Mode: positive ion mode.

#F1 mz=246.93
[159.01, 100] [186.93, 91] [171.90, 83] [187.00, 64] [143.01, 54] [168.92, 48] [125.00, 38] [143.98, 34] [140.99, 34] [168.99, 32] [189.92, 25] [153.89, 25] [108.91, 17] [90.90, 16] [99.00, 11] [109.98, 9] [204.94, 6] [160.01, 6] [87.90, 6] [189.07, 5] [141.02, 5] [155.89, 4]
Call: Likely inorganic or metal-containing ion. A better scan would help confirm this. (p = 0.61). Observed at 3.1 min.

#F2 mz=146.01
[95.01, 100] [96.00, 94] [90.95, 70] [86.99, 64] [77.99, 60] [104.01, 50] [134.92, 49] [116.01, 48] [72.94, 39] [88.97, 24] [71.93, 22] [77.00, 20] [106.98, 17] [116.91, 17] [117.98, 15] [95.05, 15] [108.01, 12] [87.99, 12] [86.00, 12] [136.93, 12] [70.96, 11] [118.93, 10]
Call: Likely inorganic or metal-containing ion. A better scan would help confirm this. (p = 0.72). Observed at 3.1 min.

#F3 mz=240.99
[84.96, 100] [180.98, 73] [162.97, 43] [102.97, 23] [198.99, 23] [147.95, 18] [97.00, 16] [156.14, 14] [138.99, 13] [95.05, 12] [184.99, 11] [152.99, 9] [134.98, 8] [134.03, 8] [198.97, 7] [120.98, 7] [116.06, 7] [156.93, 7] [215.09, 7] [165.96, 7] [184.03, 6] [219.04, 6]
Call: Likely inorganic or metal-containing ion. A better scan would help confirm this. (p = 0.68). Observed at 3.1 min.

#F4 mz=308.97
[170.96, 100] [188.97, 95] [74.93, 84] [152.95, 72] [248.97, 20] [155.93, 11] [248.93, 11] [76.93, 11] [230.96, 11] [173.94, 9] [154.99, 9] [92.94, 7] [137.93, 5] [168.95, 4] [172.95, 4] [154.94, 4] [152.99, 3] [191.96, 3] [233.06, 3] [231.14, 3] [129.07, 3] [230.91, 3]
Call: Likely inorganic or metal-containing ion. (p = 0.80). Observed at 3.1 min.

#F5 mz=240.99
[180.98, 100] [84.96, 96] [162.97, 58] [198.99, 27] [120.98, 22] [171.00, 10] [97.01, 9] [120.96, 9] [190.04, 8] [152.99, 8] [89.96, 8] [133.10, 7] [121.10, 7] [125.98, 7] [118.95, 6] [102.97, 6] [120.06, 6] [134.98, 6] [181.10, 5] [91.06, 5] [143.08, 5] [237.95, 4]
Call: Likely inorganic or metal-containing ion. (p = 0.80). Observed at 3.1 min.

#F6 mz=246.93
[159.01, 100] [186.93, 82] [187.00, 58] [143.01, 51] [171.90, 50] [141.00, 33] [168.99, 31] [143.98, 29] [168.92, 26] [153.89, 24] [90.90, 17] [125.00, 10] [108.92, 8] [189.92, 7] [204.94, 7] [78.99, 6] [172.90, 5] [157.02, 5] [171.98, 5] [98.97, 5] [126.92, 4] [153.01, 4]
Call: Likely inorganic or metal-containing ion. A better scan would help confirm this. (p = 0.51). Observed at 3.1 min.

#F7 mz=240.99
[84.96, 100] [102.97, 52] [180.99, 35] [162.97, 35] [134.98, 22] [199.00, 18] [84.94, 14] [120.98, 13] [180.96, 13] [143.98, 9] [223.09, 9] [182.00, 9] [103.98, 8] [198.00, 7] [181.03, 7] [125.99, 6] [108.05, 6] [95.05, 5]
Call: Likely inorganic or metal-containing ion. A better scan would help confirm this. (p = 0.55). Observed at 3.2 min.

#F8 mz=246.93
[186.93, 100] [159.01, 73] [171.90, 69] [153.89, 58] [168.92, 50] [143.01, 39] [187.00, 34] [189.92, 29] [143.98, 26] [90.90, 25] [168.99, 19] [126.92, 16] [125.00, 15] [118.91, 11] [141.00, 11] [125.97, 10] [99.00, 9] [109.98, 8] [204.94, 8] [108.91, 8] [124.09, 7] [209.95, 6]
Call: Likely inorganic or metal-containing ion. A better scan would help confirm this. (p = 0.63). Observed at 3.3 min.

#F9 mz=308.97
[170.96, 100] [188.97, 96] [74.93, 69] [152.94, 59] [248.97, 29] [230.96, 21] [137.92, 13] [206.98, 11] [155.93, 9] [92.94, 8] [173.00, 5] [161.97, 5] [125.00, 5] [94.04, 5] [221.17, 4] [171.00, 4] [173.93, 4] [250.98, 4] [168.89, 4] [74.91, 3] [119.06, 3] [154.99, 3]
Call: Likely inorganic or metal-containing ion. (p = 0.80). Observed at 3.4 min.

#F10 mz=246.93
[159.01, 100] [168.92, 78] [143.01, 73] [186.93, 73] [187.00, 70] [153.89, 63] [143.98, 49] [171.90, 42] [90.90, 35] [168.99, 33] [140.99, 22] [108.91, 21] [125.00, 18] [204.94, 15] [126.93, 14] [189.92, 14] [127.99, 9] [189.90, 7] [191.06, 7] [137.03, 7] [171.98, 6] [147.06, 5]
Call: Likely inorganic or metal-containing ion. A better scan would help confirm this. (p = 0.76). Observed at 3.4 min.

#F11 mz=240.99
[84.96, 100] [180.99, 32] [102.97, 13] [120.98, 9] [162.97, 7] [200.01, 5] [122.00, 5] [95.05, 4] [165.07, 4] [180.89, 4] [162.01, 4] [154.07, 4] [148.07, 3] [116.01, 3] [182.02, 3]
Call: Likely inorganic or metal-containing ion. (p = 0.80). Observed at 3.4 min.

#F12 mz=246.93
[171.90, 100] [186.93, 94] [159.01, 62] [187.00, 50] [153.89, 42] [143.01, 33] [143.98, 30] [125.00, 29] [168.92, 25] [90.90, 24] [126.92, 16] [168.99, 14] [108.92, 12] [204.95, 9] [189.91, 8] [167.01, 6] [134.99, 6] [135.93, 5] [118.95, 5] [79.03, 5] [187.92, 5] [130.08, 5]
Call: Likely inorganic or metal-containing ion. A better scan would help confirm this. (p = 0.75). Observed at 3.5 min.

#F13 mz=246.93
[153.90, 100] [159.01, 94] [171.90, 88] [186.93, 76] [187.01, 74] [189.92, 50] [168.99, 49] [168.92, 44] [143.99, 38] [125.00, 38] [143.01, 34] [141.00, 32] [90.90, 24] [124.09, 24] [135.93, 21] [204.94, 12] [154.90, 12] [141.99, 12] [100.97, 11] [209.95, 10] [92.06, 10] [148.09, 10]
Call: Likely inorganic or metal-containing ion. A better scan would help confirm this. (p = 0.77). Observed at 3.5 min.

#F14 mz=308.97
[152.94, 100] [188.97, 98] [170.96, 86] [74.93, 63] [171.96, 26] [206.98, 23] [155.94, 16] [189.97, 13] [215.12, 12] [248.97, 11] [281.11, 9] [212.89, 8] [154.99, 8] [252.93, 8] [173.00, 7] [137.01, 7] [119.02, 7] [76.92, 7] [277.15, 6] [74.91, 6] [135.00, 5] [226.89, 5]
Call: Likely inorganic or metal-containing ion. (p = 0.80). Observed at 3.6 min.

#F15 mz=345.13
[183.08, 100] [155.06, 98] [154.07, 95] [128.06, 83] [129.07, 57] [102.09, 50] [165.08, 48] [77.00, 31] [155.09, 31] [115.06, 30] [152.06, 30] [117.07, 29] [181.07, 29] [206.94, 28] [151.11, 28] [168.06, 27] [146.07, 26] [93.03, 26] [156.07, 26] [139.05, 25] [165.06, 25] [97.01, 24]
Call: Best ion formula, uncertain: C19H21O6+. A better scan would help confirm this. Observed at 3.7 min.

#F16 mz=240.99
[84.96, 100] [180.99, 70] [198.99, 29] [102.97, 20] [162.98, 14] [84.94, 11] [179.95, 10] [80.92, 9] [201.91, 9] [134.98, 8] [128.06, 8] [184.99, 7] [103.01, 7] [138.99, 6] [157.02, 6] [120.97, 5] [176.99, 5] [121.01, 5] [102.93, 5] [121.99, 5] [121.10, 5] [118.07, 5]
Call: Likely inorganic or metal-containing ion. A better scan would help confirm this. (p = 0.61). Observed at 3.7 min.

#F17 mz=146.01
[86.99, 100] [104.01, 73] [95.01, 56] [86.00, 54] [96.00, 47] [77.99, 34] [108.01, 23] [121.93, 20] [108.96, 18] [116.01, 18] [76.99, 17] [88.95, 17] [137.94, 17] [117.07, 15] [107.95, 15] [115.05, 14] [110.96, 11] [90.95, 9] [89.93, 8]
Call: Likely inorganic or metal-containing ion. A better scan would help confirm this. (p = 0.75). Observed at 3.8 min.

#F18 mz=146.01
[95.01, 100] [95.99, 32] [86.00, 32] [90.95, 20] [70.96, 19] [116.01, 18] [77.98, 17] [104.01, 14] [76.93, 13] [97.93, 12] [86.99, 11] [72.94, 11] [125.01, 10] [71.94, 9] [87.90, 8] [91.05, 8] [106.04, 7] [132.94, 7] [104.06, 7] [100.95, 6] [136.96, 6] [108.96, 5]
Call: Likely inorganic or metal-containing ion. A better scan would help confirm this. (p = 0.68). Observed at 3.9 min.

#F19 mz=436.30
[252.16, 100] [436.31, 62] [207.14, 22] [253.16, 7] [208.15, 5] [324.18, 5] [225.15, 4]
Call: Best ion formula, uncertain: C23H43NNaO5+. (p = 0.66). Observed at 4.9 min.

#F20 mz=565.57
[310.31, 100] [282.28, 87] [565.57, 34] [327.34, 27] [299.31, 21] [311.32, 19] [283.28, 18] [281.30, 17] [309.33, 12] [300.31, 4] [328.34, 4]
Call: [M+H]+ of C36H72N2O2; probably N-[2-(hexadecanoylamino)ethyl]octadecanamide, CCCCCCCCCCCCCCCCCC(=O)NCCNC(=O)CCCCCCCCCCCCCCC or a near isomer. (p = 0.73). Observed at 5.7 min.
Ranked candidates for C36H72N2O2 [M+H]+: N-[2-(hexadecanoylamino)ethyl]octadecanamide, CCCCCCCCCCCCCCCCCC(=O)NCCNC(=O)CCCCCCCCCCCCCCC, p=0.73; not listed, p=0.27

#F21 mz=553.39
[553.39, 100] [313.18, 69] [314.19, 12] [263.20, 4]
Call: Likely formula C30H58O5S ([M+Na]+, ion C30H58NaO5S+). (p = 0.71). Observed at 5.8 min.
Ranked candidates for C30H58O5S [M+Na]+: Didodecyl 3,3'-sulphinylbispropionate, CCCCCCCCCCCCOC(=O)CC[S+]([O-])CCC(=O)OCCCCCCCCCCCC, p=0.37; not listed, p=0.63

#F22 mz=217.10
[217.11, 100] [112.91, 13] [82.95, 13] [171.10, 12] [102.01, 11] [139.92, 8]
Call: Likely inorganic or metal-containing ion. A better scan would help confirm this. (p = 0.54). Observed at 6.1 min.

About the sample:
Instrument: Maxis II HD Bruker q-TOF
Study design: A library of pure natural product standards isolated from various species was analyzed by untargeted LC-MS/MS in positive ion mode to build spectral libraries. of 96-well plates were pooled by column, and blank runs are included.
Sample metadata: run type: standard
Project: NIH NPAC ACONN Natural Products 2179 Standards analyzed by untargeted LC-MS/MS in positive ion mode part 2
